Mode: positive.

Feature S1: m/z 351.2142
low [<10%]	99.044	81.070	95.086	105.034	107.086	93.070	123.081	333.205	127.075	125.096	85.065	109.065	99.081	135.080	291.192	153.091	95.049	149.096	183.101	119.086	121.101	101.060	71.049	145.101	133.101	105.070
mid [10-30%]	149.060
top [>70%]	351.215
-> Best ion formula, uncertain: C18H32NaO5+. Estimated probability 0.56. Elutes at 3.0 min.
Peak formulas, by exact mass: m/z 351.215 C18H32NaO5+ precursor; m/z 333.205 C18H30NaO4+; m/z 291.192 C16H28NaO3+; m/z 183.101 C10H15O3+; m/z 153.091 C9H13O2+; m/z 149.096 C10H13O+; m/z 149.060 C9H9O2+; m/z 145.101 C11H13+; m/z 135.080 C9H11O+; m/z 133.101 C10H13+; m/z 127.075 C7H11O2+; m/z 125.096 C8H13O+; m/z 123.081 C8H11O+; m/z 121.101 C9H13+; m/z 119.086 C9H11+; m/z 109.065 C7H9O+; m/z 107.086 C8H11+; m/z 105.070 C8H9+; m/z 105.034 C7H5O+; m/z 101.060 C5H9O2+; m/z 99.081 C6H11O+; m/z 99.044 C5H7O2+; m/z 95.086 C7H11+; m/z 95.049 C6H7O+; m/z 93.070 C7H9+; m/z 85.065 C5H9O+; m/z 81.070 C6H9+; m/z 71.049 C4H7O+

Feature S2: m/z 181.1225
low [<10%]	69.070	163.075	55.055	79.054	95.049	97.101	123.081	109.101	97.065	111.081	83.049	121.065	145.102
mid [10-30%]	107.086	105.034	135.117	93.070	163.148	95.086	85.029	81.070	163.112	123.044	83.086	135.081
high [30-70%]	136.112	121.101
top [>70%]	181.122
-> C11H17O2+; most likely C11H16O2 as [M+H]+. No structure assigned. Estimated probability 0.71. Elutes at 3.0 min.
Chance of each structure for C11H16O2 [M+H]+: Dihydroactinidiolide, CC1(C)CCCC2(C)OC(=O)C=C12 (12%); [(E)-3-(cyclohexen-1-yl)prop-2-enyl] acetate, CC(=O)OCC=CC1=CCCCC1 (5%); none of these (83%)
Peak formulas, by exact mass: m/z 181.122 C11H17O2+ precursor; m/z 163.112 C11H15O+; m/z 145.102 C11H13+; m/z 135.117 C10H15+; m/z 135.081 C9H11O+; m/z 123.081 C8H11O+; m/z 123.044 C7H7O2+; m/z 121.101 C9H13+; m/z 121.065 C8H9O+; m/z 111.081 C7H11O+; m/z 109.101 C8H13+; m/z 107.086 C8H11+; m/z 97.101 C7H13+; m/z 97.065 C6H9O+; m/z 95.086 C7H11+; m/z 95.049 C6H7O+; m/z 93.070 C7H9+; m/z 85.029 C4H5O2+; m/z 83.086 C6H11+; m/z 83.049 C5H7O+; m/z 81.070 C6H9+; m/z 79.054 C6H7+; m/z 69.070 C5H9+; m/z 55.055 C4H7+

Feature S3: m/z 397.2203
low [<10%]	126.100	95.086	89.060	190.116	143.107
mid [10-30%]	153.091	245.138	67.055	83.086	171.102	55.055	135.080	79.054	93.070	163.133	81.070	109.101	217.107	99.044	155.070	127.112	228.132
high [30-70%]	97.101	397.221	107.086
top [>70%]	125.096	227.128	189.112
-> Ranked ion formulas (unconfirmed): C21H33O7+, score 0.26. Fragments with one fitting formula: 163.133 C8H19O3+, 109.101 C8H13+, 107.086 C8H11+, 97.101 C7H13+, 95.086 C7H11+, 93.070 C7H9+, 89.060 C4H9O2+, 83.086 C6H11+, 81.070 C6H9+, 79.054 C6H7+, 67.055 C5H7+, 55.055 C4H7+. Elutes at 3.0 min.

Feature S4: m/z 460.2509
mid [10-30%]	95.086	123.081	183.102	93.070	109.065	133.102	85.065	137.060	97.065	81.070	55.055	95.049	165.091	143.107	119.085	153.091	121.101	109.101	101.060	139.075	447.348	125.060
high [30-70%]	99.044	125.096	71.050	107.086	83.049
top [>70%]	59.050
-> Best ion formula, uncertain: C22H38NO9+. Estimated probability 0.78. Elutes at 3.0 min.
Peak formulas, by exact mass: m/z 183.102 C10H15O3+; m/z 165.091 C10H13O2+; m/z 153.091 C9H13O2+; m/z 143.107 C8H15O2+; m/z 139.075 C8H11O2+; m/z 137.060 C8H9O2+; m/z 133.102 C10H13+; m/z 125.096 C8H13O+; m/z 125.060 C7H9O2+; m/z 123.081 C8H11O+; m/z 121.101 C9H13+; m/z 119.085 C9H11+; m/z 109.101 C8H13+; m/z 109.065 C7H9O+; m/z 107.086 C8H11+; m/z 101.060 C5H9O2+; m/z 99.044 C5H7O2+; m/z 97.065 C6H9O+; m/z 95.086 C7H11+; m/z 95.049 C6H7O+; m/z 93.070 C7H9+; m/z 85.065 C5H9O+; m/z 83.049 C5H7O+; m/z 81.070 C6H9+; m/z 71.050 C4H7O+; m/z 59.050 C3H7O+; m/z 55.055 C4H7+

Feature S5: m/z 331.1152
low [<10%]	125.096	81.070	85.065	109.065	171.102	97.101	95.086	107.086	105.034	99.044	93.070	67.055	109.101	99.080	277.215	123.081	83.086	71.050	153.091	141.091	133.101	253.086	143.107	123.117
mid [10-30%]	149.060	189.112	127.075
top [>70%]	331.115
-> C16H20NaO6+; most likely C16H20O6 as [M+Na]+. No structure assigned. Class: Benzene and substituted derivatives. This ion alone may not settle the call. Estimated probability 0.86. Elutes at 3.1 min.
Peak formulas, by exact mass: m/z 331.115 C16H20NaO6+ precursor; m/z 253.086 C16H13O3+; m/z 189.112 C9H17O4+; m/z 171.102 C9H15O3+; m/z 153.091 C9H13O2+; m/z 149.060 C9H9O2+; m/z 143.107 C8H15O2+; m/z 141.091 C8H13O2+; m/z 133.101 C10H13+; m/z 127.075 C7H11O2+; m/z 125.096 C8H13O+; m/z 123.117 C9H15+; m/z 123.081 C8H11O+; m/z 109.101 C8H13+; m/z 109.065 C7H9O+; m/z 107.086 C8H11+; m/z 105.034 C7H5O+; m/z 99.080 C6H11O+; m/z 99.044 C5H7O2+; m/z 97.101 C7H13+; m/z 95.086 C7H11+; m/z 93.070 C7H9+; m/z 85.065 C5H9O+; m/z 83.086 C6H11+; m/z 81.070 C6H9+; m/z 71.050 C4H7O+; m/z 67.055 C5H7+

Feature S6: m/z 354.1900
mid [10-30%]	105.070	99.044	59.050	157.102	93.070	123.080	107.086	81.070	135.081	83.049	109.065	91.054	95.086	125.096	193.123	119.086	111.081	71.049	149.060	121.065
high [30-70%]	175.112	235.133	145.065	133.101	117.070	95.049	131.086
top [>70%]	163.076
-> Best ion formula, uncertain: C16H29NNaO6+. This ion alone may not settle the call. Estimated probability 0.60. Elutes at 3.1 min.
Peak formulas, by exact mass: m/z 235.133 C14H19O3+; m/z 193.123 C12H17O2+; m/z 175.112 C12H15O+; m/z 163.076 C10H11O2+; m/z 157.102 C12H13+; m/z 149.060 C9H9O2+; m/z 145.065 C10H9O+; m/z 135.081 C9H11O+; m/z 133.101 C10H13+; m/z 131.086 C10H11+; m/z 125.096 C8H13O+; m/z 123.080 C8H11O+; m/z 121.065 C8H9O+; m/z 119.086 C9H11+; m/z 117.070 C9H9+; m/z 111.081 C7H11O+; m/z 109.065 C7H9O+; m/z 107.086 C8H11+; m/z 105.070 C8H9+; m/z 99.044 C5H7O2+; m/z 95.086 C7H11+; m/z 95.049 C6H7O+; m/z 93.070 C7H9+; m/z 91.054 C7H7+; m/z 83.049 C5H7O+; m/z 81.070 C6H9+; m/z 71.049 C4H7O+; m/z 59.050 C3H7O+

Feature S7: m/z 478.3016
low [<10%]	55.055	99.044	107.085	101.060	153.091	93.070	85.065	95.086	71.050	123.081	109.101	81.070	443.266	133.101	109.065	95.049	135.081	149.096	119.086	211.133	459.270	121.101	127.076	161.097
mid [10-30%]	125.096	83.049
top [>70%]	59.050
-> C23H44NO9+; most likely C23H40O9 as [M+NH4]+. No structure assigned. Estimated probability 0.86. Elutes at 3.1 min.
Peak formulas, by exact mass: m/z 443.266 C23H39O8+; m/z 211.133 C12H19O3+; m/z 161.097 C11H13O+; m/z 153.091 C9H13O2+; m/z 149.096 C10H13O+; m/z 135.081 C9H11O+; m/z 133.101 C10H13+; m/z 127.076 C7H11O2+; m/z 125.096 C8H13O+; m/z 123.081 C8H11O+; m/z 121.101 C9H13+; m/z 119.086 C9H11+; m/z 109.101 C8H13+; m/z 109.065 C7H9O+; m/z 107.085 C8H11+; m/z 101.060 C5H9O2+; m/z 99.044 C5H7O2+; m/z 95.086 C7H11+; m/z 95.049 C6H7O+; m/z 93.070 C7H9+; m/z 85.065 C5H9O+; m/z 83.049 C5H7O+; m/z 81.070 C6H9+; m/z 71.050 C4H7O+; m/z 59.050 C3H7O+; m/z 55.055 C4H7+

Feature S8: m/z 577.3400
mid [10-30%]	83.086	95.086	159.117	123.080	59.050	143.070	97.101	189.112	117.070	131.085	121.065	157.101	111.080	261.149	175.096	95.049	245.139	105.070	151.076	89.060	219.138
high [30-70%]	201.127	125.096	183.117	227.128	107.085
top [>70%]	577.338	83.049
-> Best ion formula, uncertain: C32H49O9+. This scan alone may not settle the call. Estimated probability 0.76. Elutes at 3.1 min.
Peak formulas, by exact mass: m/z 577.338 C32H49O9+ precursor; m/z 261.149 C16H21O3+; m/z 245.139 C12H21O5+; m/z 227.128 C12H19O4+; m/z 219.138 C14H19O2+; m/z 201.127 C14H17O+; m/z 189.112 C9H17O4+; m/z 183.117 C14H15+; m/z 175.096 C8H15O4+; m/z 159.117 C12H15+; m/z 157.101 C12H13+; m/z 151.076 C9H11O2+; m/z 143.070 C7H11O3+; m/z 131.085 C10H11+; m/z 125.096 C8H13O+; m/z 123.080 C8H11O+; m/z 121.065 C8H9O+; m/z 117.070 C9H9+; m/z 111.080 C7H11O+; m/z 107.085 C8H11+; m/z 105.070 C8H9+; m/z 97.101 C7H13+; m/z 95.086 C7H11+; m/z 95.049 C6H7O+; m/z 83.086 C6H11+; m/z 83.049 C5H7O+; m/z 59.050 C3H7O+

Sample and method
Organism or sample type: Homo sapiens
Mass spectrometer: Q Exactive
Run details: extract: ethanol-water (9:1); time: day 14; method: C18 reverse phase, positive ESI, Q Exactive; material: arm skin swab
Keywords: SEED, untargeted metabolomics, fecal
Accession: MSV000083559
